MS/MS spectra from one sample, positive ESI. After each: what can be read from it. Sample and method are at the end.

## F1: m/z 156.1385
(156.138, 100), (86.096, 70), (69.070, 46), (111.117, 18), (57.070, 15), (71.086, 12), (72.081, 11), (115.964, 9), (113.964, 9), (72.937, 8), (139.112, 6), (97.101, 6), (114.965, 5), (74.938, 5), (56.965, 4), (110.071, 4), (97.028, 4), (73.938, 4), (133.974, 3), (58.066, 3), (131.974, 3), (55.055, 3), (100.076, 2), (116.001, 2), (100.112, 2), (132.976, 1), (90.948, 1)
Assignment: Probably FA 9:1 amide, C9H17NO, as [M+H]+. Confidence 0.74. Retention time: 167 s.
Fragment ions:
156.138: C9H18NO+ precursor
139.112: C9H15O+ (loss of NH3)
111.117: C8H15+ (loss of CH3NO)
97.101: C7H13+ (loss of C2H5NO)
86.096: C5H12N+ (loss of C4H6O)
72.081: C4H10N+ (loss of C5H8O)
71.086: C5H11+ (loss of C4H7NO)
69.070: C5H9+ (loss of C4H9NO)
58.066: C3H8N+ (loss of C6H10O)
57.070: C4H9+ (loss of C5H9NO)

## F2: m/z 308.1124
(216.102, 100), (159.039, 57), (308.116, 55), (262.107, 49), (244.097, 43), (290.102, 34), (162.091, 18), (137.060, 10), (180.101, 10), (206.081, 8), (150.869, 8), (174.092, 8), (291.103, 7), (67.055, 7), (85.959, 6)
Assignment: Losses from the precursor: H2O to 290.102, CH2O2 to 262.107, CH2O2 + H2O to 244.097. Small ions: 67.055 C5H7+. Retention time: 237 s.

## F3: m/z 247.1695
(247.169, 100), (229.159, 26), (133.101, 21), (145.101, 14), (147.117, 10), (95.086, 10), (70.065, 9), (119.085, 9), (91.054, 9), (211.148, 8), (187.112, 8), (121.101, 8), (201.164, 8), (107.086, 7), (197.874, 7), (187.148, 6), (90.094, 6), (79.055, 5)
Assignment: Losses from the precursor: H2O to 229.159, 2 H2O to 211.148, CH2O2 to 201.164, C2H4O2 to 187.148. Small ions: 147.117 C11H15+, 145.101 C11H13+, 133.101 C10H13+, 121.101 C9H13+, 119.085 C9H11+, 107.086 C8H11+, 95.086 C7H11+, 91.054 C7H7+, 79.055 C6H7+, 70.065 C4H8N+. Retention time: 224 s.

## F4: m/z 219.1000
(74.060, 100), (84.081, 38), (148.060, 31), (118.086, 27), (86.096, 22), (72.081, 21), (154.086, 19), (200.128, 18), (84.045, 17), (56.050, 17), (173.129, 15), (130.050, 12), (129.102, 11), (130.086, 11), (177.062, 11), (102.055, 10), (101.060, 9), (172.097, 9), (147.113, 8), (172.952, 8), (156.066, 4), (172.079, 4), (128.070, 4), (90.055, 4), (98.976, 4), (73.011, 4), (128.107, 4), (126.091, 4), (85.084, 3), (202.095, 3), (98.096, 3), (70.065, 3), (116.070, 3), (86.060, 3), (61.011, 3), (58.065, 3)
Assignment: Small ions: 172.097 C8H14NO3+, 154.086 C8H12NO2+, 129.102 C6H13N2O+, 101.060 C5H9O2+, 86.096 C5H12N+, 84.081 C5H10N+, 84.045 C4H6NO+, 74.060 C3H8NO+, 72.081 C4H10N+, 56.050 C3H6N+. Retention time: 21 s.

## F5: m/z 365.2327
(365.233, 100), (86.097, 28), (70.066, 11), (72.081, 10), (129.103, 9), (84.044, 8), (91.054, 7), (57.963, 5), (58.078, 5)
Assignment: Small ions: 129.103 C6H13N2O+, 91.054 C7H7+, 86.097 C5H12N+, 84.044 C4H6NO+, 72.081 C4H10N+, 70.066 C4H8N+. Ranked ion formulas (unconfirmed): C22H29N4O+ (score 0.25, explains 91%). Retention time: 144 s.

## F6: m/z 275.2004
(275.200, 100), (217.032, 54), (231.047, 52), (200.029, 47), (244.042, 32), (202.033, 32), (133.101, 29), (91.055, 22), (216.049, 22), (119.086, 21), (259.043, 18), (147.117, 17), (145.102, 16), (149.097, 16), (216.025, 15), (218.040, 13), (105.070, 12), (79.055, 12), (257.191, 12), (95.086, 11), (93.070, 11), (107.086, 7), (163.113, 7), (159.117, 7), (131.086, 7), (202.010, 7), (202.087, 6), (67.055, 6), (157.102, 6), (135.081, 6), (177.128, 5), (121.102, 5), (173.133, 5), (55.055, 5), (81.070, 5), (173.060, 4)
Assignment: Composition C18H27O2+; not identified further. Some main peaks are unassigned, so the spectrum may be mixed. Retention time: 252 s.

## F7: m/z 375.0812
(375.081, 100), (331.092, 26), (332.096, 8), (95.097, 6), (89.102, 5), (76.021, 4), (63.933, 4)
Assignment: Losses from the precursor: CO2 to 331.092. Ranked ion formulas (unconfirmed): C18H16FN2O4S+ (score 0.19, explains 43%). Retention time: 205 s.

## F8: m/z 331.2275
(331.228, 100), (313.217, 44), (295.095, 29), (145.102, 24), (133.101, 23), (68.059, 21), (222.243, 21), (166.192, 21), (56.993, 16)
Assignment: Composition C21H31O3+; not identified further. This scan alone may not settle the call. Retention time: 208 s.

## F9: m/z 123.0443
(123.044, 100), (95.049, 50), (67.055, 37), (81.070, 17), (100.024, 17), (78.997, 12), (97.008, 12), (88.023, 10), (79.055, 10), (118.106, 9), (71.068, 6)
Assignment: Losses from the precursor: CO to 95.049, CO2 to 79.055. Small ions: 95.049 C6H7O+, 79.055 C6H7+, 67.055 C5H7+. Retention time: 133 s.

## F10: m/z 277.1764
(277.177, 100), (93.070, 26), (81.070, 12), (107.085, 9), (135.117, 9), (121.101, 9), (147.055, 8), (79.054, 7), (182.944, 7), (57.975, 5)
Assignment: Tentative composition C15H26NaO3+. Confidence 0.67. Retention time: 232 s.
Fragment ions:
277.177: C15H26NaO3+ precursor
135.117: C10H15+ (loss of C5H11NaO3)
121.101: C9H13+ (loss of C6H13NaO3)
107.085: C8H11+ (loss of C7H15NaO3)
93.070: C7H9+ (loss of C8H17NaO3)
81.070: C6H9+ (loss of C9H17NaO3)
79.054: C6H7+ (loss of C9H19NaO3)

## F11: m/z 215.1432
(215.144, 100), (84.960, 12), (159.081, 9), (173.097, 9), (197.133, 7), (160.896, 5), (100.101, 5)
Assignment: Composition C15H19O+; not identified further. Confidence 0.93. Retention time: 257 s.
Fragment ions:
215.144: C15H19O+ precursor
197.133: C15H17+ (loss of H2O)
173.097: C12H13O+ (loss of C3H6)
159.081: C11H11O+ (loss of C4H8)

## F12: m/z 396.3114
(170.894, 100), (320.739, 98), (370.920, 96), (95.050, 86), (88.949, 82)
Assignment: Tentative composition C23H42NO4+. Retention time: 250 s.

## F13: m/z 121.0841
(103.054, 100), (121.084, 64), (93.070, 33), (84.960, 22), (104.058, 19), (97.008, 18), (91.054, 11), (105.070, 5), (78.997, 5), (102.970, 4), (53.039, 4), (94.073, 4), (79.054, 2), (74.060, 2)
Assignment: Composition C8H10N+; not identified further. What was isolated is the M+1 isotope of that ion. Confidence 0.98. Retention time: 39 s.

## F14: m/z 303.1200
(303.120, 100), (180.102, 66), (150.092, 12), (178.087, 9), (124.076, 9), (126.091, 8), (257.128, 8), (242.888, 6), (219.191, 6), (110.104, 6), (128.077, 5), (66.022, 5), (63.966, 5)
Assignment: Composition C15H20NaO5+; not identified further. This ion alone may not settle the call. Retention time: 221 s.

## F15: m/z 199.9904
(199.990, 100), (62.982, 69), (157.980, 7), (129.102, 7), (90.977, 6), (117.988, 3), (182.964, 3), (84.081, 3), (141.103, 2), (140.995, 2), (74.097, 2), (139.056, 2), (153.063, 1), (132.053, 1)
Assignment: Reads as inorganic or metal-containing ion. Confidence 0.80. Retention time: 14 s.

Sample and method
Species: Rattus
Mass spectrometer: Q Exactive
Preparation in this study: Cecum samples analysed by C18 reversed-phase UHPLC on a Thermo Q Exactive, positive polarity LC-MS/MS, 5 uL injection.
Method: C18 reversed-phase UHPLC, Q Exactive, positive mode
Material: cecum
Title: SEED - Rat Cecum
Keywords: SEED, CMI, rat, cecum
